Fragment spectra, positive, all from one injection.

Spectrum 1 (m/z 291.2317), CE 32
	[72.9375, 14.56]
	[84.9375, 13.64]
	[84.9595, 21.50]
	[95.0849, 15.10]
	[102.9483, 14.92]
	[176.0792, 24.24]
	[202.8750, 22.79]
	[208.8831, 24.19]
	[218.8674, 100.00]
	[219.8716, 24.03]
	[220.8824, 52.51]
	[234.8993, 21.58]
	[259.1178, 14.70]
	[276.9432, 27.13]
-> The ion is C19H31O2+. This scan alone may not settle the call. Some main peaks are unassigned, so the spectrum may be mixed. The spectrum may be mixed. RT 792 s.

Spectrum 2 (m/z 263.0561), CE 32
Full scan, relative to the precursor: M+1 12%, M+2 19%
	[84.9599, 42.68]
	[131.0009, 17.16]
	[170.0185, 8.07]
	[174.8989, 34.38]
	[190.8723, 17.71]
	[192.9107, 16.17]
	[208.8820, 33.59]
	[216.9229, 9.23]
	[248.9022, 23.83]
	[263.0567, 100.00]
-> Reads as inorganic or metal-containing ion. RT 788 s.

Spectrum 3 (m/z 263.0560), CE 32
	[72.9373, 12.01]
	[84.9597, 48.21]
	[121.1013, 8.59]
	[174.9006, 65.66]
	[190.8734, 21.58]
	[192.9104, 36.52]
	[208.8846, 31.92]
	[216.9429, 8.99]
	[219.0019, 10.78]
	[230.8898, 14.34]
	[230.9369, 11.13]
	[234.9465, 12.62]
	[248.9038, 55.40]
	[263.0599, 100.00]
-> Reads as inorganic or metal-containing ion. The spectrum may be mixed. RT 792 s.

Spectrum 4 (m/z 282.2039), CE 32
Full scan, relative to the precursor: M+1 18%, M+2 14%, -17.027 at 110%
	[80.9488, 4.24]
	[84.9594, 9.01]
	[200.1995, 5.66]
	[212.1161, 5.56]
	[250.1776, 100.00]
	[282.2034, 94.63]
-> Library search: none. No confident formula. Mass differences fit CH4O to 250.1776. RT 792 s.

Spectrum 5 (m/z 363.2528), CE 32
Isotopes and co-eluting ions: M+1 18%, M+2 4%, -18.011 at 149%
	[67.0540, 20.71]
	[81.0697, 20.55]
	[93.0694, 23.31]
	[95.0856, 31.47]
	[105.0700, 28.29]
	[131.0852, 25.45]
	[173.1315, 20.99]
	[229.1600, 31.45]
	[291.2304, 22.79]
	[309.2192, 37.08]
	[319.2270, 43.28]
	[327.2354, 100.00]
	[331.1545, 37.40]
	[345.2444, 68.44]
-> The ion is C22H35O4+. RT 792 s.
Fragment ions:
319.2270 C20H31O3+ (C2H4O lost)
131.0852 C10H11+
105.0700 C8H9+
95.0856 C7H11+
93.0694 C7H9+
81.0697 C6H9+
67.0540 C5H7+

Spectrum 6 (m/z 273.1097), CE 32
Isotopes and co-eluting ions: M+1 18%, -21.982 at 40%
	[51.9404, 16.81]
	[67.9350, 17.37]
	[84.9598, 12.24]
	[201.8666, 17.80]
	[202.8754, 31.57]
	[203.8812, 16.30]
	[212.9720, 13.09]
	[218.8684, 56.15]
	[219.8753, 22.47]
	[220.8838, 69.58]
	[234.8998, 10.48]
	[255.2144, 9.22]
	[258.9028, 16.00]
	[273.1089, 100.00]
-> Reads as inorganic or metal-containing ion. RT 793 s.

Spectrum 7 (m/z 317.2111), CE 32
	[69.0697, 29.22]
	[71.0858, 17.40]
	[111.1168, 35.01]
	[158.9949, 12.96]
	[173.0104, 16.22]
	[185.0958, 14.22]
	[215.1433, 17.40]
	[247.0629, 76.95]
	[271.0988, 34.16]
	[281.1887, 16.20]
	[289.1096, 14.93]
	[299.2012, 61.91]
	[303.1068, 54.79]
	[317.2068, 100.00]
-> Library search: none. No confident formula. Mass differences fit H2O to 299.2012. Low-mass fragments fit 111.1168 C8H15+, 71.0858 C5H11+, 69.0697 C5H9+. The spectrum may be mixed. RT 786 s.

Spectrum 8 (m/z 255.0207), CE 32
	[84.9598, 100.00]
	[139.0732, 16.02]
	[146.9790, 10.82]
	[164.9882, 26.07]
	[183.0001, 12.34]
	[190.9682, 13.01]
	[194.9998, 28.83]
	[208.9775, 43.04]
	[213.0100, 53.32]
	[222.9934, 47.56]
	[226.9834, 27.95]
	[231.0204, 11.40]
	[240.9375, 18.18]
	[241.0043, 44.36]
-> Reads as calcium adduct ion (CaC6H15O6S+). The spectrum may be mixed. RT 792 s.

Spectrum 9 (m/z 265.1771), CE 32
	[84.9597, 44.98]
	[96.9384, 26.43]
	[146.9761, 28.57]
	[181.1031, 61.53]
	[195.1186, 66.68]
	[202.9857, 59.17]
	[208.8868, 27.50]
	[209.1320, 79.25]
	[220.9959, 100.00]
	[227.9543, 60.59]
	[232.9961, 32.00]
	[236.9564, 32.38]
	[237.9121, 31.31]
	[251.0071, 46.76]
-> Ion formula probably C14H26NaO3+. This ion alone may not settle the call. The spectrum may be mixed. RT 788 s.

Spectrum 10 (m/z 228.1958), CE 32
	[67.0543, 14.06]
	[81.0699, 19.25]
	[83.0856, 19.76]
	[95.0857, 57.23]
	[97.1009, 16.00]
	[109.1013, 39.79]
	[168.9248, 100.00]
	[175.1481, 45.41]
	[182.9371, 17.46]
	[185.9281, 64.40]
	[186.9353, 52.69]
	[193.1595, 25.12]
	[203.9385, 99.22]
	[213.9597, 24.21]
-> The ion is C13H26NO2+. Some main peaks are unassigned, so the spectrum may be mixed. The spectrum may be mixed. RT 791 s.

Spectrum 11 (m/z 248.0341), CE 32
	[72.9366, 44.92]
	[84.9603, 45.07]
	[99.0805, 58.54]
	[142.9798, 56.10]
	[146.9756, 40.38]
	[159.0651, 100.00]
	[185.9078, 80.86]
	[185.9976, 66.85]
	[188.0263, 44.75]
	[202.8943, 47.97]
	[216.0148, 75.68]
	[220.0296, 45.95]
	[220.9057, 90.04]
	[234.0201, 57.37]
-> Reads as inorganic or metal-containing ion. The spectrum may be mixed. RT 793 s.

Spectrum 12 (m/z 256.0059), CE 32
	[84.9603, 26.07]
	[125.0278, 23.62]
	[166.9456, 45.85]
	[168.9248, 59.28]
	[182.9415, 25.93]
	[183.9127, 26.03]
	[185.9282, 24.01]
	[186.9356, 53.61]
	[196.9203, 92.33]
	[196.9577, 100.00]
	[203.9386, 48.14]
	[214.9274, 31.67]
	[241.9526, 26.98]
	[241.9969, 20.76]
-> Reads as inorganic or metal-containing ion. The spectrum may be mixed. RT 792 s.

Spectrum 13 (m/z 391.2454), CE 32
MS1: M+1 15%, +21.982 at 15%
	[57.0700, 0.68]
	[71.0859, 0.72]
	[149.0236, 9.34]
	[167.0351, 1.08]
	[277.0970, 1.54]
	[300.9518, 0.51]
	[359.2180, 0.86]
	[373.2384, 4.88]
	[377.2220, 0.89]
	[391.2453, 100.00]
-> Ion C21H36NaO5+, likely [M+Na]+ of C21H36O5; structure open. This scan alone may not settle the call. RT 791 s.
Chance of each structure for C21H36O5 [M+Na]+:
0.10 CCCCC(O)CC=CC1C(O)CC(=O)C1CCCCCCC(=O)OC
0.08 Carboprost, CCCCCC(C)(O)C=CC1C(O)CC(O)C1CC=CCCCC(=O)O
0.04 CCCC(C)(O)CC=CC1C(O)CC(=O)C1CCCCCCC(=O)OC
0.03 CCCCC(C)(O)CC=CC1C(O)CC(=O)C1CCCCCC(=O)OC
0.03 CCCCCC(O)C=CC1C(O)CC(=O)C1CCCCCCC(=O)OC
0.72 something else
Fragment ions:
391.2453 precursor
149.0236 C8H5O3+
71.0859 C5H11+
57.0700 C4H9+

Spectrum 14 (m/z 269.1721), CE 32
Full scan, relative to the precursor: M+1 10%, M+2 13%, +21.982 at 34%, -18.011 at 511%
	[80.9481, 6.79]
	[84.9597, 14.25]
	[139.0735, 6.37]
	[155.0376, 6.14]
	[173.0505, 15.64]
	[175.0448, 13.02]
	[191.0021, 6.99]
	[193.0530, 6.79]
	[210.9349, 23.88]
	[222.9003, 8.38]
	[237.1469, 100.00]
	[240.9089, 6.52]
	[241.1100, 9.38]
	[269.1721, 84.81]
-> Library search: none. No confident formula. Mass differences fit CH4O to 237.1469. RT 787 s.

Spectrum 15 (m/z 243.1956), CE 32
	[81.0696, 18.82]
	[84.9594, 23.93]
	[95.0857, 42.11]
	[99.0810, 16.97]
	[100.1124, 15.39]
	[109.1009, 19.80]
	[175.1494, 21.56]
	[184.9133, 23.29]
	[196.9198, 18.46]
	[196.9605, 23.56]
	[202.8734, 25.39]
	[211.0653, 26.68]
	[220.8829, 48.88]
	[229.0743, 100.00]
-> The ion is C14H27O3+. This scan alone may not settle the call. Some main peaks are unassigned, so the spectrum may be mixed. The spectrum may be mixed. RT 793 s.

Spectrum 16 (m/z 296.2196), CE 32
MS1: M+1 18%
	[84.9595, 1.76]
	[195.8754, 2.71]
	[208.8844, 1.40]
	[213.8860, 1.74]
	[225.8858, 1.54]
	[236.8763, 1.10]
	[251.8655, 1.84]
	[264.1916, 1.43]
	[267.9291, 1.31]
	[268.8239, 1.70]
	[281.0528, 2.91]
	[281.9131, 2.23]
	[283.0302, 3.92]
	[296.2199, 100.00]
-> Reads as inorganic or metal-containing ion. This scan alone may not settle the call. RT 793 s.

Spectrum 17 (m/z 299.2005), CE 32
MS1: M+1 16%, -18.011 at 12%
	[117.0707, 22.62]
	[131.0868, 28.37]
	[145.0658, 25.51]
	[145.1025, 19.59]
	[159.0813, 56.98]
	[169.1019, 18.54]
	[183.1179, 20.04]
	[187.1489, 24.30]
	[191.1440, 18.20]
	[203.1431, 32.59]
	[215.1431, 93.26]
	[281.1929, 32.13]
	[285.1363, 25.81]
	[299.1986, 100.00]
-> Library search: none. No confident formula. Low-mass fragments fit 169.1019 C13H13+. RT 790 s.

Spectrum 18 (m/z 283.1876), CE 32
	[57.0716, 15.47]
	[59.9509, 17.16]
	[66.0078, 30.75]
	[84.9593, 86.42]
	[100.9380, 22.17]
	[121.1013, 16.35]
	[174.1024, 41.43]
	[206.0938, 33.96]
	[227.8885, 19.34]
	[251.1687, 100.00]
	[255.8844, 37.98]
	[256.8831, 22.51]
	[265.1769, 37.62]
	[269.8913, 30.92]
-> Ion formula probably C14H28NaO4+. This scan alone may not settle the call. Some main peaks are unassigned, so the spectrum may be mixed. The spectrum may be mixed. RT 793 s.

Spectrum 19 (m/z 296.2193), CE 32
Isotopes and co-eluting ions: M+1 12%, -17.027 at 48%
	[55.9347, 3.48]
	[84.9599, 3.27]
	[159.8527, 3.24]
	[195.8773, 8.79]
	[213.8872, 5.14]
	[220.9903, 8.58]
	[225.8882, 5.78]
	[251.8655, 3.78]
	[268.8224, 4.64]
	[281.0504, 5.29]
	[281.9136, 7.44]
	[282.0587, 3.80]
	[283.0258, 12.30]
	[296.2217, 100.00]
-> Reads as inorganic or metal-containing ion. RT 785 s.

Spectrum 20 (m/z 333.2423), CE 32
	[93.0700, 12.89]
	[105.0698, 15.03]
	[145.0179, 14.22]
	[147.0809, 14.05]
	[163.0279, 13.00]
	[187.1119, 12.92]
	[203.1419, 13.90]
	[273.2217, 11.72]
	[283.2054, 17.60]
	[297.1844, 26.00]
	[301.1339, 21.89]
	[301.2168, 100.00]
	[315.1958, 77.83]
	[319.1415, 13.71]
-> Ion formula probably C21H33O3+. The spectrum may be mixed. RT 789 s.
Fragment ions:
301.2168 C20H29O2+ (CH4O lost)
283.2054 C20H27O+ (CH6O2 lost)
273.2217 C19H29O+ (C2H4O2 lost)
187.1119 C13H15O+ (C8H18O2 lost)
147.0809 C10H11O+ (C11H22O2 lost)
105.0698 C8H9+
93.0700 C7H9+

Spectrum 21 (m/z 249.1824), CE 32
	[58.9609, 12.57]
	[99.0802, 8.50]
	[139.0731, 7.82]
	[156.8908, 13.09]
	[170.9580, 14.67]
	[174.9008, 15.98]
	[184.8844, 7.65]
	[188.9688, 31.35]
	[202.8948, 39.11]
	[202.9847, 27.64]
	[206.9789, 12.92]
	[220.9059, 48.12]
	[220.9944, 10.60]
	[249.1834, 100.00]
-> Reads as inorganic or metal-containing ion. The spectrum may be mixed. RT 792 s.

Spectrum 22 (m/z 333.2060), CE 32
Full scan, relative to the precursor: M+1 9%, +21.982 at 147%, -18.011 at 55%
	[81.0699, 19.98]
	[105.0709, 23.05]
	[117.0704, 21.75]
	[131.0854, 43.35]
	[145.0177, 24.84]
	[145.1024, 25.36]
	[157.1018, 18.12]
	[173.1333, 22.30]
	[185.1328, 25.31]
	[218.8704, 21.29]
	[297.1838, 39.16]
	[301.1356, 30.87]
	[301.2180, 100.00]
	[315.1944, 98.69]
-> The ion is C20H29O4+. Possibly formed in the source. RT 791 s.
Fragment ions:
185.1328 C14H17+ (C6H12O4 lost)
173.1333 C13H17+ (C7H12O4 lost)
157.1018 C12H13+ (C8H16O4 lost)
131.0854 C10H11+
117.0704 C9H9+
105.0709 C8H9+
81.0699 C6H9+

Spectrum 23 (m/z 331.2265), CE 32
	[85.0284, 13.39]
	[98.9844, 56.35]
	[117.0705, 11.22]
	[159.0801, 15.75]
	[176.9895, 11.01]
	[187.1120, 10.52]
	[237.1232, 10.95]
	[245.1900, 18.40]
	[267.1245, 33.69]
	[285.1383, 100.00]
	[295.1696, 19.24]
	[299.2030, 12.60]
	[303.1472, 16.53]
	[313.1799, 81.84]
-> The ion is C21H31O3+. This scan alone may not settle the call. Some main peaks are unassigned, so the spectrum may be mixed. The spectrum may be mixed. RT 785 s.

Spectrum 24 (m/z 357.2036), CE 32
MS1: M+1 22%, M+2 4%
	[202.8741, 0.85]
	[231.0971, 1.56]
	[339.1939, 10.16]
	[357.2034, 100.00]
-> Ion formula probably C20H30NaO4+. This scan alone may not settle the call. RT 789 s.
Fragment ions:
357.2034 precursor
339.1939 C20H28NaO3+ (H2O lost)

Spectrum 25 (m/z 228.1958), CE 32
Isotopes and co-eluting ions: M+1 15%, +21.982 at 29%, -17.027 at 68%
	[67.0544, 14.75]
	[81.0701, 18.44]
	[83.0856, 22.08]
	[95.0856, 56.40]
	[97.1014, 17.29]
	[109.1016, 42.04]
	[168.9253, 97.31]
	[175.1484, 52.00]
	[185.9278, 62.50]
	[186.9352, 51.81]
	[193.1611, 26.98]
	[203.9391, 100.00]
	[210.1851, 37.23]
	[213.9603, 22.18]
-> The ion is C13H26NO2+. RT 787 s.

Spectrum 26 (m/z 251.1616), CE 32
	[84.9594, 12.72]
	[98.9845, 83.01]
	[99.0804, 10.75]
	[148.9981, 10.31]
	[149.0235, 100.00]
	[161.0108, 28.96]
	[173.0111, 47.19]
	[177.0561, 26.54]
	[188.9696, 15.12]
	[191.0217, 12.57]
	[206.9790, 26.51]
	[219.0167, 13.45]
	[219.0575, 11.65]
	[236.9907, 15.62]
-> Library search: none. No confident formula. Low-mass fragments fit 99.0804 C6H11O+. The spectrum may be mixed. RT 791 s.

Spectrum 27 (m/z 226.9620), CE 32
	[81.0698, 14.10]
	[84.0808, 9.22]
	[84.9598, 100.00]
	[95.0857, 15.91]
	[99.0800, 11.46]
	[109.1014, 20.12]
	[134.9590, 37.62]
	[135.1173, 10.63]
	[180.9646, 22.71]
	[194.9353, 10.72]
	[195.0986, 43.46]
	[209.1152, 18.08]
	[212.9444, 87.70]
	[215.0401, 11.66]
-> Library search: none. No confident formula. The spectrum may be mixed. RT 793 s.

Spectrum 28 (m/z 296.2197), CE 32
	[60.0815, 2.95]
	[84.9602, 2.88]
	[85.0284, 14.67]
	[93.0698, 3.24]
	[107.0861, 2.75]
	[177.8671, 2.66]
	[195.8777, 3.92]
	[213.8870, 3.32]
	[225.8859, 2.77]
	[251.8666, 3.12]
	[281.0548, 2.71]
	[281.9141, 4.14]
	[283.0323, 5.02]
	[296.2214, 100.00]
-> Ion formula probably C17H30NO3+. The spectrum may be mixed. RT 789 s.

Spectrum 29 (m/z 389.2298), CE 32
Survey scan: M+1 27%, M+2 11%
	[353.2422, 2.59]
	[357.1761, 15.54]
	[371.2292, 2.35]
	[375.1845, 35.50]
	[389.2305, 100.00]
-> The ion is C21H34NaO5+. This scan alone may not settle the call. RT 786 s.

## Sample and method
Acquired on: Thermo Q Exactive HF-X Orbitrap
Run type: pooled QC
Run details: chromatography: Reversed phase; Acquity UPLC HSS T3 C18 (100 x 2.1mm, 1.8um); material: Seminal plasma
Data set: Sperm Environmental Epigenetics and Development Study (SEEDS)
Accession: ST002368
